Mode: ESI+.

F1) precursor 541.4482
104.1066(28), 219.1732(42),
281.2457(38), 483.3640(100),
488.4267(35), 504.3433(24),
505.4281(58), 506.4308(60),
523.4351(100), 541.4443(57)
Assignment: Losses from the precursor: 2 H2O to 505.4281. Fragments with one fitting formula: 104.1066 C5H14NO+. No confident formula. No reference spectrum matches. RT = 1.9 min

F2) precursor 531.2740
119.0860(47) C9H11+, 133.0651(10) C9H9O+,
235.1480(3) C18H19+, 237.1645(1),
243.1016(2) C15H15O3+, 263.1283(6) C15H19O4+,
307.1167(7) C16H19O6+, 397.2022(12) C24H29O5+ loss of C9H10O,
411.1821(9) C24H27O6+ loss of C9H12, 531.2744(100) precursor
Assignment: Tentative composition C33H39O6+. Another ion of the same compound would help confirm this. RT = 2.1 min

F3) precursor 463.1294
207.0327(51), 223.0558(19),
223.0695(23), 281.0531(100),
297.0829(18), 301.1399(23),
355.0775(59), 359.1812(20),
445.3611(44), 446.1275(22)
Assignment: Likely siloxane background ion. RT = 2.0 min

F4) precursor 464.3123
88.1127(7) C5H14N+, 171.1367(11),
292.3000(22) C20H38N+ loss of C3H9O6P, 310.3120(13) C20H40NO+ loss of C3H7O5P,
390.2802(3), 401.3325(5),
429.3371(5), 446.3012(12) C23H45NO5P+ loss of H2O,
447.3476(6), 464.3150(100) precursor
Assignment: Likely the lipid LPE O-18:2 (C23H46NO6P, [M+H]+). This scan alone may not settle the call. RT = 2.2 min

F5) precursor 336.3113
57.0726(2), 89.0595(22),
109.1023(2), 133.0864(7),
151.0962(100) C6H15O4+ loss of C12H27N, 169.1572(3),
301.2929(5), 319.2400(2),
319.2850(55) C18H39O4+ loss of NH3, 336.3161(49)
Assignment: [M+NH4]+ of C18H38O4; probably Triethylene Glycol Monododecyl Ether, CCCCCCCCCCCCOCCOCCOCCO or a near isomer. Likely class: Organooxygen compounds. RT = 1.9 min.
Structure candidates for C18H38O4 [M+NH4]+, most likely first: Triethylene Glycol Monododecyl Ether, CCCCCCCCCCCCOCCOCCOCCO, p=0.80; 2-[2-[2-(10-methylundecoxy)ethoxy]ethoxy]ethanol, CC(C)CCCCCCCCCOCCOCCOCCO, p=0.03; other, p=0.17

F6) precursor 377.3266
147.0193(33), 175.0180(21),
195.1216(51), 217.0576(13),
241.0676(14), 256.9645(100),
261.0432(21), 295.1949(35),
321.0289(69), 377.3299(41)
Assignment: Tentative composition C21H45O5+. RT = 2.2 min

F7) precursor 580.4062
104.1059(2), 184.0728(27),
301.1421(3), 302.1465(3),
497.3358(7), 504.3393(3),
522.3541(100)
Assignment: No confident formula. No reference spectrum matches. RT = 1.6 min

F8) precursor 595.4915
279.2286(12), 375.3589(11),
391.3535(11), 405.3738(11) C27H49O2+ loss of C9H18O4,
435.3508(9), 559.4731(48) C36H63O4+ loss of 2 H2O,
560.4773(36) C36H64O4+•, 577.4803(100) C36H65O5+ loss of H2O,
578.4890(17) C36H66O5+•, 595.4949(53) precursor
Assignment: Ion C36H67O6+, likely [M+H]+ of C36H66O6; structure open. RT = 2.6 min

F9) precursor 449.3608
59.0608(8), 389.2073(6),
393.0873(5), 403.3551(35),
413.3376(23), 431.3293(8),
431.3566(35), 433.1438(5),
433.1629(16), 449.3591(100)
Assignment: Losses from the precursor: CH2O2 to 403.3551. Fragments with one fitting formula: 59.0608 C2H7N2+. No confident formula. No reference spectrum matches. RT = 2.1 min

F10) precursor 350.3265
89.0606(20), 133.0858(8),
151.0969(100) C6H15O4+ loss of C13H29N, 333.2974(39),
350.3274(42) precursor
Assignment: [M+NH4]+ of C19H40O4; a weak lead is 2-[2-(2-tridecoxyethoxy)ethoxy]ethanol, CCCCCCCCCCCCCOCCOCCOCCO or something close to it. Likely class: Organooxygen compounds. This scan alone may not settle the call. RT = 2.3 min.
Structure candidates for C19H40O4 [M+NH4]+, most likely first: 2-[2-(2-tridecoxyethoxy)ethoxy]ethanol, CCCCCCCCCCCCCOCCOCCOCCO, p=0.65; other, p=0.35

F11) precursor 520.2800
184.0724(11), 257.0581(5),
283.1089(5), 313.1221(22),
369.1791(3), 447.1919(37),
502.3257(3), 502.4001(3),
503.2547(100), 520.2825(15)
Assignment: Losses from the precursor: NH3 to 503.2547. No confident formula. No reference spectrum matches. RT = 2.1 min

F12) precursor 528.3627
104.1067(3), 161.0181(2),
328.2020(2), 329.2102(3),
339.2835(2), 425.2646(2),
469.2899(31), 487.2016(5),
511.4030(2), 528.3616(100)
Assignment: Losses from the precursor: C3H9N to 469.2899. Fragments with one fitting formula: 104.1067 C5H14NO+. No confident formula. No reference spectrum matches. RT = 1.9 min

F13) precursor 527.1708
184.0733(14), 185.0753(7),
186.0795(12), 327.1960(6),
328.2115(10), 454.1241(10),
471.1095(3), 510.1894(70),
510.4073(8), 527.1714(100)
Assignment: Tentative composition C23H38KO7P2+. Another ion of the same compound would help confirm this. RT = 2.2 min

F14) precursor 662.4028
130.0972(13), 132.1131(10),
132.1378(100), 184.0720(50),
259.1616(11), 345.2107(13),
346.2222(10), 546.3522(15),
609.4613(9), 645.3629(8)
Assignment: Fragments with one fitting formula: 132.1378 C7H18NO+, 132.1131 C5H14N3O+, 130.0972 C5H12N3O+. No confident formula. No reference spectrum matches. RT = 2.2 min

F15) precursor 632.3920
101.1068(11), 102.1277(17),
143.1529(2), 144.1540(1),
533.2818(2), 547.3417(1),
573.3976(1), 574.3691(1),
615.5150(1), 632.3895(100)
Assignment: Fragments with one fitting formula: 102.1277 C6H16N+, 101.1068 C5H13N2+. No confident formula. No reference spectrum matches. RT = 2.2 min

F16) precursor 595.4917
317.1131(24), 375.3626(9) C26H47O+,
391.3583(11) C26H47O2+, 393.3672(8),
405.3736(16) C27H49O2+ loss of C9H18O4, 535.1851(15),
535.3128(13), 559.4725(54) C36H63O4+ loss of 2 H2O,
560.4645(19), 577.4819(100) C36H65O5+ loss of H2O
Assignment: Tentative composition C36H67O6+. This scan alone may not settle the call. RT = 2.2 min

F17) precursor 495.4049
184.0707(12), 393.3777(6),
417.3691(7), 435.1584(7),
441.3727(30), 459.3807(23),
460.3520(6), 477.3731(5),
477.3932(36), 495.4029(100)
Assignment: Losses from the precursor: H2O to 477.3932, 3 H2O to 441.3727. Ranked ion formulas (unconfirmed): C30H55O5+ (score 0.88, explains 39%). If right, neutral C30H54O5, [M+H]+. Assuming C30H55O5+: fragment formulas: 477.3932 C30H53O4+, 459.3807 C30H51O3+, 441.3727 C30H49O2+. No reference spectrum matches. RT = 1.9 min

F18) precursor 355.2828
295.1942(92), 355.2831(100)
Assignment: Tentative composition C19H40NaO4+. Another ion of the same compound would help confirm this. RT = 2.3 min

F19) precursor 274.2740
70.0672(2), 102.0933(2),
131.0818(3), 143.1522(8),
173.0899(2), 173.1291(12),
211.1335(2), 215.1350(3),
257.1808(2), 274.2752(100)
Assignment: Tentative composition C16H36NO2+. RT = 2.3 min

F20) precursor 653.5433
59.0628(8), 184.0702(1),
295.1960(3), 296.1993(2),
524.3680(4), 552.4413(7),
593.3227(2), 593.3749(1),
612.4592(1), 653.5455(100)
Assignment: Tentative composition C38H73N2O6+. Another ion of the same compound would help confirm this. RT = 2.3 min

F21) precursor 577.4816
279.2316(3) C18H31O2+, 375.3536(3),
391.3562(12) C26H47O2+ loss of C10H18O3, 405.3841(3),
429.3741(4) C29H49O2+ loss of C7H16O3, 435.3497(3),
524.3881(3), 541.4675(3),
559.4709(28) C36H63O4+ loss of H2O, 577.4828(100) precursor
Assignment: Ion C36H65O5+, likely [M+H]+ of C36H64O5; structure open. RT = 2.4 min

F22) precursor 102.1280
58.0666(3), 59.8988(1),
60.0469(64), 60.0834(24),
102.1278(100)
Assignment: Tentative composition C6H16N+. RT = 2.0 min

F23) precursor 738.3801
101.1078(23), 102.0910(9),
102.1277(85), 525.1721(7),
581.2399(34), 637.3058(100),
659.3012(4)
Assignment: Fragments with one fitting formula: 102.1277 C6H16N+, 101.1078 C5H13N2+. No confident formula. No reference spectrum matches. RT = 2.6 min

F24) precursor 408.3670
89.0609(15), 133.0860(16),
149.0237(5), 151.0972(4),
177.1115(6), 195.1226(100) C8H19O5+,
391.2864(3), 391.3426(77) C22H47O5+ loss of NH3,
408.3683(64) precursor
Assignment: [M+NH4]+ of C22H46O5; a weak lead is 2-[2-[2-(2-tetradecoxyethoxy)ethoxy]ethoxy]ethanol, CCCCCCCCCCCCCCOCCOCCOCCOCCO or something close to it. Likely class: Organooxygen compounds. RT = 2.6 min.
Structure candidates for C22H46O5 [M+NH4]+, most likely first: 2-[2-[2-(2-tetradecoxyethoxy)ethoxy]ethoxy]ethanol, CCCCCCCCCCCCCCOCCOCCOCCOCCO, p=0.51; other, p=0.49

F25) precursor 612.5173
279.2305(9) C18H31O2+, 391.3572(10) C26H47O2+,
405.3704(5) C27H49O2+, 435.3457(10),
541.4587(5) C36H61O3+ loss of H9NO3, 552.4386(5),
559.4720(35) C36H63O4+ loss of 2 H2O + NH3, 577.4805(100) C36H65O5+ loss of H2O + NH3,
595.4894(68), 612.5175(24) precursor
Assignment: Ion C36H70NO6+, likely [M+NH4]+ of C36H66O6; structure open. RT = 2.2 min

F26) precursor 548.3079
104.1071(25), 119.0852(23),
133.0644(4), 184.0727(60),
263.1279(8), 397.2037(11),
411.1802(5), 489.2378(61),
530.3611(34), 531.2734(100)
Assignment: Fragments with one fitting formula: 119.0852 C9H11+, 104.1071 C5H14NO+. No confident formula. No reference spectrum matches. RT = 2.0 min

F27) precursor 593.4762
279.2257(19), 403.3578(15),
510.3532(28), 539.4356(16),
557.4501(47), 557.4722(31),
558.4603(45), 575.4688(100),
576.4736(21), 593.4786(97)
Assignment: Tentative composition C36H65O6+. This scan alone may not settle the call. RT = 2.0 min

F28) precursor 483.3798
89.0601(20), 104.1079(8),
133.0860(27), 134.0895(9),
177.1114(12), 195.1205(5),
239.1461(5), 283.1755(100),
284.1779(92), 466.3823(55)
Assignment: Fragments with one fitting formula: 133.0860 C6H13O3+, 89.0601 C4H9O2+. No confident formula. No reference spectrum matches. RT = 2.1 min

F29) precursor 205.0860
84.9945(3), 91.0571(3),
118.0653(4), 121.0270(4),
145.0517(4), 146.0589(5),
149.0234(100) C8H5O3+ loss of C4H8, 170.0923(3),
188.0670(12), 188.1092(4)
Assignment: Tentative composition C12H13O3+. The call may need more than this one scan. RT = 2.4 min.
Structure candidates for C12H14O4 [M+H-H2O]+, most likely first: Monobutyl phthalate, CCCCOC(=O)c1ccccc1C(=O)O, p=0.50; other, p=0.50

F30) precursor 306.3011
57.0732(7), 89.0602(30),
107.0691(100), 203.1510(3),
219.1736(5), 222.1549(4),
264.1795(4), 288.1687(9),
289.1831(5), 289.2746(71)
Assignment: Losses from the precursor: NH3 to 289.2746. Fragments with one fitting formula: 89.0602 C4H9O2+. No confident formula. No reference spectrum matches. RT = 2.3 min

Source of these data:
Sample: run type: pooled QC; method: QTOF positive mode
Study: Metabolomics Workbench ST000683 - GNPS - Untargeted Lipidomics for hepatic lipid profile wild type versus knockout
Keywords: Metabolomics Workbench, ST000683, MS analysis
